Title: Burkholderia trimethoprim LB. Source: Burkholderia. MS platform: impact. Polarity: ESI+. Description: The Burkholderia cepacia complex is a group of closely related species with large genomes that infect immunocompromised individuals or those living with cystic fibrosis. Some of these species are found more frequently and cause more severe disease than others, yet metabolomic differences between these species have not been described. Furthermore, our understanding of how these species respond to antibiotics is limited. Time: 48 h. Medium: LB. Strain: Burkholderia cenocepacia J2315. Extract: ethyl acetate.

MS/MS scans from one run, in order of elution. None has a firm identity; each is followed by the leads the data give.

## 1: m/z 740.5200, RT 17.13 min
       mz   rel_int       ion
  95.0865        75  C7H11+
 120.9659       429
 178.0247       111
 239.2395        50
 563.5022       271
 564.5056       112
 585.4846       106
 586.4887        58 C32H70NNaO4P+
 683.4594        51 C36H69NaO8P+ loss of C3H7N
 740.5168       999 C39H76NNaO8P+ precursor
Ion formula C39H76NNaO8P+; adduct and structure open. Class: Glycerophospholipids. Confidence 0.98.

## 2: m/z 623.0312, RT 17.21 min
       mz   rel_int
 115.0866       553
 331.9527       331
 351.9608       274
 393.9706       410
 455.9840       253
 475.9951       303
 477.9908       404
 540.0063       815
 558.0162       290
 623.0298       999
Low-mass fragments fit 115.0866 C5H11N2O+.

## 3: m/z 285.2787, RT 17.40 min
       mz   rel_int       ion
  69.0709        68   C5H9+
  71.0856        48  C5H11+
  81.0702        56   C6H9+
  83.0855        98  C6H11+
  85.1015       108  C6H13+
  89.0595       150
  95.0854        64  C7H11+
 103.0756       119 C5H11O2+
 139.1120        49 C9H15O+
 285.2788       999 C18H37O2+ precursor
[M+H]+ of C18H36O2; a weak lead is stearic acid, CCCCCCCCCCCCCCCCCC(=O)O or something close to it. Class: Fatty Acyls. Confidence 0.54.
Structure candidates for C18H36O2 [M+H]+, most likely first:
- stearic acid, CCCCCCCCCCCCCCCCCC(=O)O 0.54
- 7,15-dimethylhexadecanoic acid, CC(C)CCCCCCCC(C)CCCCCC(=O)O 0.03
- 10,15-dimethylhexadecanoic acid, CC(C)CCCCC(C)CCCCCCCCC(=O)O 0.03
- not listed 0.40

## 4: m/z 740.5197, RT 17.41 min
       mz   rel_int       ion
  95.0857        61  C7H11+
 120.9661       451
 178.0239       106 C3H10NNaO4P+
 239.2371        71 C16H31O+
 563.5030       304
 564.5069       130
 585.4851       129
 586.4887        61
 683.4609        61 C36H69NaO8P+ loss of C3H7N
 740.5181       999 C39H76NNaO8P+ precursor
Ion formula C39H76NNaO8P+; adduct and structure open. Class: Glycerophospholipids. Confidence 0.98.

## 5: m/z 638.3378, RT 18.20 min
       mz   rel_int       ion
 115.0867       365
 215.1430       104 C15H19O+
 223.0511       577
 241.0621        94
 271.2066       148 C19H27O+
 279.1154       319
 453.1230       212 C21H27O7P2+
 509.1837       247 C25H35O7P2+
 621.3099       999 C33H51O7P2+ loss of NH3
 622.3117       390
Ion formula probably C33H54NO7P2+. Confidence 0.67.
Structure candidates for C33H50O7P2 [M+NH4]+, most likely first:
- CC(C)(C)c1ccc(OP2OCC3(CO2)COP(=O)(Oc2ccc(C(C)(C)C)cc2C(C)(C)C)OC3)c(C(C)(C)C)c1 0.45
- not listed 0.55

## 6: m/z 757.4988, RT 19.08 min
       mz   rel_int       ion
  83.0859        54  C6H11+
 195.0026       999 C3H9NaO6P+
 563.5034        68
 757.4968       508 C39H75NaO10P+ precursor
Ion formula probably C39H75NaO10P+.

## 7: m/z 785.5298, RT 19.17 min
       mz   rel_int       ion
  95.0856        42  C7H11+
 176.9914        52 C3H7NaO5P+
 195.0022       999 C3H9NaO6P+
 591.5321        59
 785.5294       451 C41H79NaO10P+ precursor
Ion formula probably C41H79NaO10P+.

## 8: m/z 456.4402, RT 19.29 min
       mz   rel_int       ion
  81.0702       100   C6H9+
  95.0859        95  C7H11+
 109.1011        67  C8H13+
 378.4097       235 C26H52N+ loss of C2H6O3
 379.4133        89
 396.4205       142 C26H54NO+ loss of C2H4O2
 420.4193        78 C28H54NO+ loss of 2 H2O
 438.4310       999 C28H56NO2+ loss of H2O
 439.4336       274
 456.4401       397 C28H58NO3+ precursor
Probably Cer 28:0;O2, C28H57NO3, as [M+H]+. Confidence 0.85.
